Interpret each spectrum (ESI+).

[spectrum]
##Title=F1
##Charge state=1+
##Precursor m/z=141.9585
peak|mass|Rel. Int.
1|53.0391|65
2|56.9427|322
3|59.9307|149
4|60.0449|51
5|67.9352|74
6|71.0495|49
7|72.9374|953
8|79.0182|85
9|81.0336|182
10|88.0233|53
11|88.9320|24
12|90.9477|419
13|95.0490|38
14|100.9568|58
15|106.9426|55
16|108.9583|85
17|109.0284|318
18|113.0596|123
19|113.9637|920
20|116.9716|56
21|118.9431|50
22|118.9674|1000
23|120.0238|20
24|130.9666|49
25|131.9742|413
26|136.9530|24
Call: Reads as inorganic or metal-containing ion. Confidence 0.80. Elutes at 6.5 min.

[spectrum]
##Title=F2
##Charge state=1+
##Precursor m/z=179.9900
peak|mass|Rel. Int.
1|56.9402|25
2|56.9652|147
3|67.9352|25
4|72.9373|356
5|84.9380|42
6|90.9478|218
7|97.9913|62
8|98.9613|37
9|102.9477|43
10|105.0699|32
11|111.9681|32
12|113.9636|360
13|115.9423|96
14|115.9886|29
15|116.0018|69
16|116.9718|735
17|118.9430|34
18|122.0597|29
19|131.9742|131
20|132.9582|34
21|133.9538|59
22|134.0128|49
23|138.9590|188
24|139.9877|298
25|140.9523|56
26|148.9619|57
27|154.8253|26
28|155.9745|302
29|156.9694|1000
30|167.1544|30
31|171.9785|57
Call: Reads as inorganic or metal-containing ion. Confidence 0.80. Elutes at 6.4 min.

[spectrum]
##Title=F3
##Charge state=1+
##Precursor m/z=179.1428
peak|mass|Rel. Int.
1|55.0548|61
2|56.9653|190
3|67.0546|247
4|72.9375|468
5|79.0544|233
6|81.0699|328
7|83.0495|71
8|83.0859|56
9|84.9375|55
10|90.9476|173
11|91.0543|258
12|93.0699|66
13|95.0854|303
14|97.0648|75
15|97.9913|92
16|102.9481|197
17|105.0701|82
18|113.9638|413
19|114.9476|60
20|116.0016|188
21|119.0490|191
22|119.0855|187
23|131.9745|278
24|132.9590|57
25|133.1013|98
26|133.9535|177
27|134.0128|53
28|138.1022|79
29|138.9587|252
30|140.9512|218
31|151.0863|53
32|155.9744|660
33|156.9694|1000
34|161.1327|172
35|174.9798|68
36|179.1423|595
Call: Main product ions: 95.0854 C7H11+, 91.0543 C7H7+, 81.0699 C6H9+, 67.0546 C5H7+. Ion formula C12H19O+; adduct and structure open. Much of the strong signal is not assigned to this ion. Elutes at 6.5 min.

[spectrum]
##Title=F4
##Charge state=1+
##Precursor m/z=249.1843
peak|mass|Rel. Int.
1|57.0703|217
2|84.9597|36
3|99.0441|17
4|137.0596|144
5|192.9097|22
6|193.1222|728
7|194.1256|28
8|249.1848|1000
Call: Peaks explained: 193.1222 C12H17O2+, 137.0596 C8H9O2+, 57.0703 C4H9+. Likely 3',5'-Bis(tert-butyl)-4'-hydroxyacetophenone, CC(=O)c1cc(C(C)(C)C)c(O)c(C(C)(C)C)c1 (C16H24O2, [M+H]+). Confidence 0.76. Elutes at 6.3 min.
Candidates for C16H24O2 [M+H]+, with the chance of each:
0.76 3',5'-Bis(tert-butyl)-4'-hydroxyacetophenone, CC(=O)c1cc(C(C)(C)C)c(O)c(C(C)(C)C)c1
0.03 1-(3,5-ditert-butyl-2-hydroxyphenyl)ethanone, CC(=O)c1cc(C(C)(C)C)cc(C(C)(C)C)c1O
0.03 7-tert-butyl-2,2,8-trimethyl-3,4-dihydrochromen-6-ol, Cc1c2c(cc(O)c1C(C)(C)C)CCC(C)(C)O2
0.18 something else

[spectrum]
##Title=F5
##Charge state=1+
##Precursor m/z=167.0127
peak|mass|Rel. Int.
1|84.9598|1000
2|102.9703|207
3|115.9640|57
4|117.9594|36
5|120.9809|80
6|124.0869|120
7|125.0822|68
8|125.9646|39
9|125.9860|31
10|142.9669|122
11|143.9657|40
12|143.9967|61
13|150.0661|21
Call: Reads as inorganic or metal-containing ion. Confidence 0.80. Elutes at 6.5 min.

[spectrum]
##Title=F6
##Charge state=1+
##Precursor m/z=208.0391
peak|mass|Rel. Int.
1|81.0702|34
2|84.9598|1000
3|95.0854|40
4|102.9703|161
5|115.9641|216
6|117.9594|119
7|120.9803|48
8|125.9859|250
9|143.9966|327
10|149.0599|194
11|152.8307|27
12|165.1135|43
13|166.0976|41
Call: Probably not a sample metabolite as such: calcium adduct ion, CaC7H10N3O2+. Confidence 0.80. Elutes at 6.4 min.

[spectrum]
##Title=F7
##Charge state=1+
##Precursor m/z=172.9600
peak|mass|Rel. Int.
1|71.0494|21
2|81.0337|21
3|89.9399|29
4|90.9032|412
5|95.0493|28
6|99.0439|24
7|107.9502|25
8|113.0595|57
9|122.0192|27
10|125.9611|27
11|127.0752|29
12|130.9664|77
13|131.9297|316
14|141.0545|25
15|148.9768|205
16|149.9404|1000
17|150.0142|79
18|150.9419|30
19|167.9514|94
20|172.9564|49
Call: Reads as inorganic or metal-containing ion. Confidence 0.80. Elutes at 6.6 min.

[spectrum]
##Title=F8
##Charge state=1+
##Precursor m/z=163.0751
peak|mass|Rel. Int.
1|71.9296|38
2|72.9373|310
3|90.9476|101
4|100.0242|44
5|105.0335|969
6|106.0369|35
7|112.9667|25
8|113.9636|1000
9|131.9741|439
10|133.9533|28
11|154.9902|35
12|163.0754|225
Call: Ion formula C10H11O2+; adduct and structure open. Much of the strong signal is not assigned to this ion. Elutes at 6.3 min.

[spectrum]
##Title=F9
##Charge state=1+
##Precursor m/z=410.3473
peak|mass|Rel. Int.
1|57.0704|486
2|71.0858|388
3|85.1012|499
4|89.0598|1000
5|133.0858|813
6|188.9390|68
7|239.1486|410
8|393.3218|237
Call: Main product ions: 239.1486 C10H23O6+, 85.1012 C6H13+, 71.0858 C5H11+, 57.0704 C4H9+. [M+NH4]+ of C21H44O6; a weak lead is 2-[2-[2-[2-(2-undecoxyethoxy)ethoxy]ethoxy]ethoxy]ethanol, CCCCCCCCCCCOCCOCCOCCOCCOCCO or something close to it. Confidence 0.58. Elutes at 6.3 min.
Candidates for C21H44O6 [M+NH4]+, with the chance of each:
0.58 2-[2-[2-[2-(2-undecoxyethoxy)ethoxy]ethoxy]ethoxy]ethanol, CCCCCCCCCCCOCCOCCOCCOCCOCCO
0.06 CC(C)CCCCCCCCOCCOCCOCCOCCOCCO
0.05 CCCCCCCC(C)CCOCCOCCOCCOCCOCCO
0.05 CCC(C)CCCCCCCOCCOCCOCCOCCOCCO
0.26 something else

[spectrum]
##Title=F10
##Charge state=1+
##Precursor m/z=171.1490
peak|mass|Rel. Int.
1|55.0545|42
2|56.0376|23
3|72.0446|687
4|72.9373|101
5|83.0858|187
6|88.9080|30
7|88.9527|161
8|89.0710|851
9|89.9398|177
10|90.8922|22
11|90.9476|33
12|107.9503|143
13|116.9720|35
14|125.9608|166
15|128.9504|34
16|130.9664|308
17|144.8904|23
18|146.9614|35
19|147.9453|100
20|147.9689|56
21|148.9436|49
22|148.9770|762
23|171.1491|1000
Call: Fragment formulas: 89.0710 C3H9N2O+, 83.0858 C6H11+, 72.0446 C3H6NO+, 55.0545 C4H7+. [M+H]+ of C9H18N2O; best candidate, uncertain: 3-Cyclohexyl-1,1-dimethylurea, CN(C)C(=O)NC1CCCCC1. Elutes at 6.5 min.

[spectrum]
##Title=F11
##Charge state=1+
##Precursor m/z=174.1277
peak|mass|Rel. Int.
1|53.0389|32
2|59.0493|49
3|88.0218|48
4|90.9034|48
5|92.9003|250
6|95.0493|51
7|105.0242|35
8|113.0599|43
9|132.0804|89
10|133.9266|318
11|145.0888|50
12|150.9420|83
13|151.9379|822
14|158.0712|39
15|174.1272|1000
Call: Best ion formula, uncertain: C12H16N+. Elutes at 6.6 min.

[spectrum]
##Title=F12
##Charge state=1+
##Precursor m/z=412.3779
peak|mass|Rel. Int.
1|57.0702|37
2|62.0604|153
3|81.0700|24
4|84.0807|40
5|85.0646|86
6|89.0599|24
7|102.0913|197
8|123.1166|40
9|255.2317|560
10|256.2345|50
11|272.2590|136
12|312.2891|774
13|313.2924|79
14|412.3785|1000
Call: Main product ions: 312.2891 C19H38NO2+, 255.2317 C16H31O2+, 102.0913 C5H12NO+, 62.0604 C2H8NO+. C25H50NO3+; most likely C25H49NO3 as [M+H]+. No structure assigned. Confidence 0.89. Elutes at 6.5 min.
Candidates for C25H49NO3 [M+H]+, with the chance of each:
0.18 CCCCCCCCCCCCCC(=O)OCCN1C(C)(C)CC(O)CC1(C)C (in silico)
0.82 something else

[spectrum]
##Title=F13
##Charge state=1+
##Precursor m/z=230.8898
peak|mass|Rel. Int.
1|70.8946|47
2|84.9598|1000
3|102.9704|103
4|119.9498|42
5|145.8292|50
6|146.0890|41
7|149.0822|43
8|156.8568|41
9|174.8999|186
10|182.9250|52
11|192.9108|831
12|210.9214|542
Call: Reads as inorganic or metal-containing ion. Confidence 0.80. Elutes at 6.5 min.

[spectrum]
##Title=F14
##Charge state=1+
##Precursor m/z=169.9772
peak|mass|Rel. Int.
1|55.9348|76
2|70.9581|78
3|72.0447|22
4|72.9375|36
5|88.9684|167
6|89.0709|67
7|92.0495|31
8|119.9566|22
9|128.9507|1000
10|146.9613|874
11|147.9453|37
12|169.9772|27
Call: Reads as inorganic or metal-containing ion. Confidence 0.80. Elutes at 6.6 min.

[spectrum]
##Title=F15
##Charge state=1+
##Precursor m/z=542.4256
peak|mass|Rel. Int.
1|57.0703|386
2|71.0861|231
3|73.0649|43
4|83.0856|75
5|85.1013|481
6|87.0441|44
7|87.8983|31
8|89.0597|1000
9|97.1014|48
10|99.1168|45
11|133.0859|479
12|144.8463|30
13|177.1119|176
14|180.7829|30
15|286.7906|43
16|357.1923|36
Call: Fragment formulas: 133.0859 C6H13O3+, 89.0597 C4H9O2+, 85.1013 C6H13+, 57.0703 C4H9+. [M+NH4]+ of C27H56O9; a weak lead is CCCCCCCCCCCOCCOCCOCCOCCOCCOCCOCCOCCO or something close to it. Likely class: Organooxygen compounds. Confidence 0.60. Elutes at 6.3 min.
Candidates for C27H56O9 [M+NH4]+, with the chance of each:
0.60 CCCCCCCCCCCOCCOCCOCCOCCOCCOCCOCCOCCO
0.40 something else

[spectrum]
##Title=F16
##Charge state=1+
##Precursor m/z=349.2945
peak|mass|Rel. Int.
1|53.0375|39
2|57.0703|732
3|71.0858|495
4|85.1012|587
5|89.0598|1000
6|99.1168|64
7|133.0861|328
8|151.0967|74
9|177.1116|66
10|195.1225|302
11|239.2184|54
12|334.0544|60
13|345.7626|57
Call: Fragment formulas: 85.1012 C6H13+, 71.0858 C5H11+, 57.0703 C4H9+. [M+H]+ of C19H40O5; probably 2-[2-[2-(2-undecoxyethoxy)ethoxy]ethoxy]ethanol, CCCCCCCCCCCOCCOCCOCCOCCO or a near isomer. Likely class: Organooxygen compounds. Confidence 0.72. Elutes at 6.3 min.
Candidates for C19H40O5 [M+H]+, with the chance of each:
0.72 2-[2-[2-(2-undecoxyethoxy)ethoxy]ethoxy]ethanol, CCCCCCCCCCCOCCOCCOCCOCCO
0.28 something else

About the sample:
Organism or sample type: Homo sapiens
Mass spectrometer: Q Exactive
Time: waking
Extract: 80% methanol
Material: saliva
Data set: SEED - Saliva Dataset
